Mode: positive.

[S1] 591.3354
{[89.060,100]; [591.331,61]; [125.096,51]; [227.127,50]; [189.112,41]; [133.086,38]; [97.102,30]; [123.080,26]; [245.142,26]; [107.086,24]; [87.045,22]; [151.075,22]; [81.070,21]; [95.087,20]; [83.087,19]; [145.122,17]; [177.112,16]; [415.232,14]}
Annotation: By mass alone: 145.122 C8H17O2+, 107.086 C8H11+, 97.102 C7H13+, 89.060 C4H9O2+, 87.045 C4H7O2+, 81.070 C6H9+. It comes off at 4.3 min.

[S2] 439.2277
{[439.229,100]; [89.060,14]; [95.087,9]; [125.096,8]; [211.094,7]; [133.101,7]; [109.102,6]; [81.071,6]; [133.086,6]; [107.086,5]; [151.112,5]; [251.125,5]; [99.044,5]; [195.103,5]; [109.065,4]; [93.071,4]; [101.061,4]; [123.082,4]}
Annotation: By mass alone: 109.102 C8H13+, 109.065 C7H9O+, 107.086 C8H11+, 99.044 C5H7O2+, 93.071 C7H9+, 89.060 C4H9O2+, 81.071 C6H9+. It comes off at 4.3 min.

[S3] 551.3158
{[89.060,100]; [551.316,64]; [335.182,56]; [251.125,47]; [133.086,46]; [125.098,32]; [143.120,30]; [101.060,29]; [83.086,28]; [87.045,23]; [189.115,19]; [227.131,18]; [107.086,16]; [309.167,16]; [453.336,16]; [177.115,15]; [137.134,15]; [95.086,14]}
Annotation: By mass alone: 107.086 C8H11+, 101.060 C5H9O2+, 95.086 C7H11+, 89.060 C4H9O2+, 87.045 C4H7O2+, 83.086 C6H11+. It comes off at 4.3 min.

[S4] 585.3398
{[216.123,100]; [585.340,59] precursor; [123.117,56] C9H15+; [89.060,54]; [371.217,49]; [202.110,37]; [133.086,28]; [81.071,27] C6H9+; [131.070,25] C6H11O3+; [159.065,25] C7H11O4+; [324.217,20]; [125.096,19]; [99.044,15] C5H7O2+; [217.126,14]; [87.045,14] C4H7O2+; [372.220,14]; [117.091,13] C6H13O2+; [203.094,13]}
Annotation: Tentative composition C34H49O8+. This spectrum alone may not be enough to confirm it. (p = 0.54). It comes off at 4.3 min.

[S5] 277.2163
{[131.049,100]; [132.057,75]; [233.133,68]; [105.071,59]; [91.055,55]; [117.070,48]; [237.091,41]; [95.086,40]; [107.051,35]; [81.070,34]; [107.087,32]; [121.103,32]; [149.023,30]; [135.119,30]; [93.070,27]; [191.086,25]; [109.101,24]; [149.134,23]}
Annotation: By mass alone: 117.070 C9H9+, 109.101 C8H13+, 95.086 C7H11+, 93.070 C7H9+, 91.055 C7H7+, 81.070 C6H9+. It comes off at 4.4 min.

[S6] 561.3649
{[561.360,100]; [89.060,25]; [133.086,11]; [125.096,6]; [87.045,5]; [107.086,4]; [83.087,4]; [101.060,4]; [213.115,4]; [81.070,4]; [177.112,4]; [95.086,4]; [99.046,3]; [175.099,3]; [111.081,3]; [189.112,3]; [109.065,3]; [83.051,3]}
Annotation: By mass alone: 111.081 C7H11O+, 109.065 C7H9O+, 107.086 C8H11+, 101.060 C5H9O2+, 95.086 C7H11+, 89.060 C4H9O2+, 87.045 C4H7O2+, 81.070 C6H9+. Tentative formulas, best first: C28H54N2O7P+, score 0.13; C30H49N4O6+, score 0.12. It comes off at 4.4 min.

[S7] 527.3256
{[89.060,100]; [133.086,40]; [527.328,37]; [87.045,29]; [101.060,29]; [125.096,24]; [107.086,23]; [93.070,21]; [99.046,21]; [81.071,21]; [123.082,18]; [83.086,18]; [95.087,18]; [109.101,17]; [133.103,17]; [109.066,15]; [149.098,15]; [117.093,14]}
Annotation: By mass alone: 109.101 C8H13+, 107.086 C8H11+, 101.060 C5H9O2+, 93.070 C7H9+, 89.060 C4H9O2+, 87.045 C4H7O2+, 83.086 C6H11+, 81.071 C6H9+. It comes off at 4.4 min.

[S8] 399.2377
{[109.102,100] C8H13+; [125.096,81]; [399.238,79] precursor; [97.102,65] C7H13+; [189.112,61] C9H17O4+; [227.128,51] C12H19O4+; [83.086,26] C6H11+; [81.070,24] C6H9+; [173.117,24] C9H17O3+; [107.086,20] C8H11+; [95.086,15] C7H11+; [99.044,13] C5H7O2+; [171.102,12] C9H15O3+; [137.096,12] C9H13O+; [93.071,11]; [119.086,11] C9H11+; [155.109,11]; [111.081,11] C7H11O+}
Annotation: C21H35O7+; most likely C21H34O7 as [M+H]+. No structure assigned. (p = 0.72). It comes off at 4.4 min.

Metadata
Source given for the study: environmental samples
MS platform: Q Exactive
Study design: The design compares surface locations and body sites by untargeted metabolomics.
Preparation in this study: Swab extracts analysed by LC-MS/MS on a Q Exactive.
Area: passenger
Material: car surface swab
Project: MS Human habitat Group 3
